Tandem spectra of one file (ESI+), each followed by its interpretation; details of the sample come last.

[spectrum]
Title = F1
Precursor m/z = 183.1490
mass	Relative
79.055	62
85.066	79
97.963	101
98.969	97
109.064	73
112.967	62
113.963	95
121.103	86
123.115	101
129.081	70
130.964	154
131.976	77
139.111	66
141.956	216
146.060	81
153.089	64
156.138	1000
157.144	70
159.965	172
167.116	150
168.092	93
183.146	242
Neutral losses: HCN to 156.138. Fragment formulas: 156.138 C9H18NO+, 85.066 C5H9O+. Best ion formula, uncertain: C10H19N2O+. Elutes at 266 s.

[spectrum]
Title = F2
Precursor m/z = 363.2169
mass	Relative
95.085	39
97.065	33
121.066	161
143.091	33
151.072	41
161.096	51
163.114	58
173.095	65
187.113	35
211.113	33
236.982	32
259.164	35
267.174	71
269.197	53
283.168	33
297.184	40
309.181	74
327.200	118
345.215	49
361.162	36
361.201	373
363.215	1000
Main product ions: 267.174 C19H23O+, 161.096 C11H13O+, 121.066 C8H9O+. Ion C21H31O5+, likely [M+H]+ of C21H30O5; structure open. Elutes at 268 s.

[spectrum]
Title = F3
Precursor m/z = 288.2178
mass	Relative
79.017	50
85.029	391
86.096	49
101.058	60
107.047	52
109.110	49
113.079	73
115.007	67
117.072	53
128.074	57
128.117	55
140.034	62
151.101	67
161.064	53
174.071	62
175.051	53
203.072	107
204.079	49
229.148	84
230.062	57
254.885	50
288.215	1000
Small ions: 79.017 C5H3O+. Formula: undetermined. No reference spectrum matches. Elutes at 268 s.

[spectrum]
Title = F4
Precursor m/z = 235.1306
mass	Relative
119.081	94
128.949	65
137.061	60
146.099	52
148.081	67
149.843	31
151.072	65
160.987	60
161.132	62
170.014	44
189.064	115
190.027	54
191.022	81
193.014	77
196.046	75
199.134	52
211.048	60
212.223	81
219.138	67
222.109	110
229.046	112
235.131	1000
The ion is C12H20NaO3+. Another ion of the same compound would help confirm this. Elutes at 268 s.

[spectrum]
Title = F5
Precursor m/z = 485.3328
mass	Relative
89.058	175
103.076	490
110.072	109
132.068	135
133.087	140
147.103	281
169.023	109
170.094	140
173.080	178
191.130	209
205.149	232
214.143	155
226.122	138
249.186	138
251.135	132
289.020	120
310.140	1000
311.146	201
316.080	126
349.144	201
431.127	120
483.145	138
Small ions: 103.076 C5H11O2+. Formula: undetermined. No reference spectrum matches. Elutes at 268 s.

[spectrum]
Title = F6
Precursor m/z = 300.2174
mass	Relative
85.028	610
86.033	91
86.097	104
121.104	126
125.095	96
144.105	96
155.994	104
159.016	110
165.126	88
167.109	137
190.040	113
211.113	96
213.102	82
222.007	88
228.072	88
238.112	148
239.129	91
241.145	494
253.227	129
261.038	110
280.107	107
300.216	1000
Neutral losses: C3H9N to 241.145. Main product ions: 241.145 C13H21O4+, 86.097 C5H12N+, 85.028 C4H5O2+. Best ion formula, uncertain: C16H30NO4+. Elutes at 268 s.

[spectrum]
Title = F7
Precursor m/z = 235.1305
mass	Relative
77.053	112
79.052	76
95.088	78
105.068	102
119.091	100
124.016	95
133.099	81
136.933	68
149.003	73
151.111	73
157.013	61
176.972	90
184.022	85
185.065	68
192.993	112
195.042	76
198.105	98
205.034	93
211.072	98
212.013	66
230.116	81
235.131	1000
The ion is C12H20NaO3+. Another ion of the same compound would help confirm this. Elutes at 269 s.

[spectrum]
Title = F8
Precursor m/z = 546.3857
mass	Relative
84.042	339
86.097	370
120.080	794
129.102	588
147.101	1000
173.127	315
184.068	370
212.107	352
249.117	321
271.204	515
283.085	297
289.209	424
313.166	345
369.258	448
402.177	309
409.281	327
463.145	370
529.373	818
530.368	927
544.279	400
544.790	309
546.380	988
Small ions: 120.080 C8H10N+. Often a marker: 120.080 (phenylalanine immonium); isomers are possible. Formula: undetermined. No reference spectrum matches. Elutes at 270 s.

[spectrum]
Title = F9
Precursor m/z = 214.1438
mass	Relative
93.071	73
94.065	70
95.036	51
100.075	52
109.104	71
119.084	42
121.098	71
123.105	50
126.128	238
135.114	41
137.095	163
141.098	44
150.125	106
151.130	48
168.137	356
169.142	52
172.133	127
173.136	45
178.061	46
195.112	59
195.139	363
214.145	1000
Neutral losses: C2H2O to 172.133. Fragments: 172.133 C9H18NO2+, 126.128 C8H16N+, 93.071 C7H9+. Ion C11H20NO3+, likely [M+H]+ of C11H19NO3; structure open. Elutes at 270 s.

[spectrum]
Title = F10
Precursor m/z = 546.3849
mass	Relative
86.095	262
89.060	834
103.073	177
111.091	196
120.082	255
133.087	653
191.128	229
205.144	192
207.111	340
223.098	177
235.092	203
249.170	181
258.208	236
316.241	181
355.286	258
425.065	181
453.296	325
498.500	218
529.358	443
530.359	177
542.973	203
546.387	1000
Neutral losses: NH3 to 529.358. Small ions: 89.060 C4H9O2+. Often a marker: 89.060 (polyethylene glycol unit); isomers are possible. Formula: undetermined. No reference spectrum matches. Elutes at 270 s.

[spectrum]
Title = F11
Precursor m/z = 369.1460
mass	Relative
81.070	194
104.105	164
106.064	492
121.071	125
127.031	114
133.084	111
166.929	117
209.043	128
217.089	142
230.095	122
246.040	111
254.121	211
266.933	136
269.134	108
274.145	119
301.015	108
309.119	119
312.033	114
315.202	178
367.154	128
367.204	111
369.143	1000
Best ion formula, uncertain: C20H21N2O5+. A better scan would help confirm this. Elutes at 271 s.

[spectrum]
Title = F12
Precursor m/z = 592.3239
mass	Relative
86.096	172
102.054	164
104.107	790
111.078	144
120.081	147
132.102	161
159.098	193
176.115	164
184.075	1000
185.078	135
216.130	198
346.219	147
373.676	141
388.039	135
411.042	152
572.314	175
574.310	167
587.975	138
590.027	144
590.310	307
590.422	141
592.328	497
Peaks explained: 184.075 C12H10NO+, 104.107 C5H14NO+. Ion C28H51NO10P+, likely [M+H]+ of C28H50NO10P; structure open. Elutes at 272 s.

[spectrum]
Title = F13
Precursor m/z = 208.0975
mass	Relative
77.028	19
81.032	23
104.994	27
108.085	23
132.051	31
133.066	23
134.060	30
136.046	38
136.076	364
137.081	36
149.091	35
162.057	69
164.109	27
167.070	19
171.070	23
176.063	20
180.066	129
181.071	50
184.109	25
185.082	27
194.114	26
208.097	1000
Neutral losses: C2H4 to 180.066. The ion is C11H14NO3+. A better scan would help confirm this. Elutes at 273 s.
Structure candidates for C11H13NO3 [M+H]+, most likely first: ethyl 4-[formyl(methyl)amino]benzoate, CCOC(=O)c1ccc(N(C)C=O)cc1 (0.23) | ethyl N-(4-formylphenyl)-N-methylcarbamate, CCOC(=O)N(C)c1ccc(C=O)cc1 (0.03) | other (0.74)

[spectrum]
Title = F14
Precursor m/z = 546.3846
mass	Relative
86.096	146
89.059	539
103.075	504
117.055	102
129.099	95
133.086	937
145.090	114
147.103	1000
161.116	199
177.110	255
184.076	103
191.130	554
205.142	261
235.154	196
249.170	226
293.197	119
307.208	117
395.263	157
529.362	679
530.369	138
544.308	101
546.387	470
Small ions: 133.086 C6H13O3+, 117.055 C5H9O3+, 103.075 C5H11O2+, 89.059 C4H9O2+, 86.096 C5H12N+. Often a marker: 133.086 (polyethylene glycol unit), 89.059 (polyethylene glycol unit); isomers are possible. Formula: undetermined. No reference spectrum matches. Elutes at 274 s.

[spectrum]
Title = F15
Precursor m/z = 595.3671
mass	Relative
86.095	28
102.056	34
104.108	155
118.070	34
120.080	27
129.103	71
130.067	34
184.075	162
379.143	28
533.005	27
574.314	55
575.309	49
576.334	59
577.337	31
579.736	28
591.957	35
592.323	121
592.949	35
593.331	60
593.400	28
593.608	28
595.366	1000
Small ions: 129.103 C6H13N2O+, 120.080 C8H10N+. Often a marker: 120.080 (phenylalanine immonium); isomers are possible. Formula: undetermined. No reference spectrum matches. Elutes at 275 s.

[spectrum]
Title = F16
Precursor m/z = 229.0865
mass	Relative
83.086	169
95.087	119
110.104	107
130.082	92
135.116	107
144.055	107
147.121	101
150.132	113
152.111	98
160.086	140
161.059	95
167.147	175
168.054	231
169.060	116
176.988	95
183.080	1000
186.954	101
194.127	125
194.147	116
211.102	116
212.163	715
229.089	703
Formula: undetermined. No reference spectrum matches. Elutes at 276 s.

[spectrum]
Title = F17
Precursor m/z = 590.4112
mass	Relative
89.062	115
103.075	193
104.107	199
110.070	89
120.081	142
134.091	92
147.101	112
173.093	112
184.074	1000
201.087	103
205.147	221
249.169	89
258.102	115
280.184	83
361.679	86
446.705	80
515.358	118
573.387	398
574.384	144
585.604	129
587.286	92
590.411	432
Small ions: 173.093 C7H13N2O3+, 120.081 C8H10N+, 104.107 C5H14NO+. Often a marker: 104.107 (choline); isomers are possible. Formula: undetermined. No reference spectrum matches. Elutes at 276 s.

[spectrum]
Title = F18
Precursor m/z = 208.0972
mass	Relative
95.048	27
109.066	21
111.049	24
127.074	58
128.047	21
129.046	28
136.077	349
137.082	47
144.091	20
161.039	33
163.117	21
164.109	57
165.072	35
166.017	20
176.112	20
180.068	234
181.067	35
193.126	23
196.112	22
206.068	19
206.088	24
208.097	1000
The ion is C11H14NO3+. Elutes at 276 s.

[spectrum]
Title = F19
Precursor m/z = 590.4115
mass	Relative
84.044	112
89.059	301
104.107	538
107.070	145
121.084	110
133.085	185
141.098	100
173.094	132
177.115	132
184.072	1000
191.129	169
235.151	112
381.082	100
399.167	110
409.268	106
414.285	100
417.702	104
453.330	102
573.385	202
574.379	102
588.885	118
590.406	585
Neutral losses: NH3 to 573.385. Small ions: 107.070 C4H11O3+, 104.107 C5H14NO+, 89.059 C4H9O2+, 84.044 C4H6NO+. Often a marker: 104.107 (choline), 89.059 (polyethylene glycol unit); isomers are possible. Formula: undetermined. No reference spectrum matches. Elutes at 276 s.

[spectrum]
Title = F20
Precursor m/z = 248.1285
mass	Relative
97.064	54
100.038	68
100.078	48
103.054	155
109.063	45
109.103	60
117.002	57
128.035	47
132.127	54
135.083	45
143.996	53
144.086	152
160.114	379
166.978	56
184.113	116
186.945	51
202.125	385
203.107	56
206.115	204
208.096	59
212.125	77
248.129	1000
Neutral losses: CH3NO to 203.107, CH2O2 + H2O to 184.113. Main product ions: 208.096 C11H14NO3+, 184.113 C13H14N+, 103.054 C8H7+. Best ion formula, uncertain: C14H18NO3+. Elutes at 277 s.

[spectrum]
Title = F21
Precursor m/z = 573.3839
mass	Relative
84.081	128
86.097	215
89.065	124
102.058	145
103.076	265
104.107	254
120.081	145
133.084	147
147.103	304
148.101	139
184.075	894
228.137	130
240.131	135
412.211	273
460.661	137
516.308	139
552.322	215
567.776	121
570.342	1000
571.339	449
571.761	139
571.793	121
Small ions: 120.081 C8H10N+, 104.107 C5H14NO+, 103.076 C5H11O2+, 84.081 C5H10N+. Often a marker: 104.107 (choline); isomers are possible. Formula: undetermined. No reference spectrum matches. Elutes at 278 s.

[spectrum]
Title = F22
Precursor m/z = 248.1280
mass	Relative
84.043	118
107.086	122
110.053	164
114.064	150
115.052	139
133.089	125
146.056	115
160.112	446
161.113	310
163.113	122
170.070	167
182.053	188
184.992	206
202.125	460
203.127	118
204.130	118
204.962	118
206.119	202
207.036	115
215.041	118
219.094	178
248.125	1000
Small ions: 160.112 C11H14N+, 107.086 C8H11+. Formula: undetermined. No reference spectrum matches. Elutes at 278 s.

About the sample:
Organism or sample type: Homo sapiens
Instrument: maXis 4G
Preparation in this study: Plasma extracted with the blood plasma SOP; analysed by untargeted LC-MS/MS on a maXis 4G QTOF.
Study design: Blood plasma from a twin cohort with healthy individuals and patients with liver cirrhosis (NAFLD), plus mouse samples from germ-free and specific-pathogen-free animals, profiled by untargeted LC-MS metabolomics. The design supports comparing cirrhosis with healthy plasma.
Clinical group: healthy
Material: blood plasma
Study: Nobel twin study blood plasma
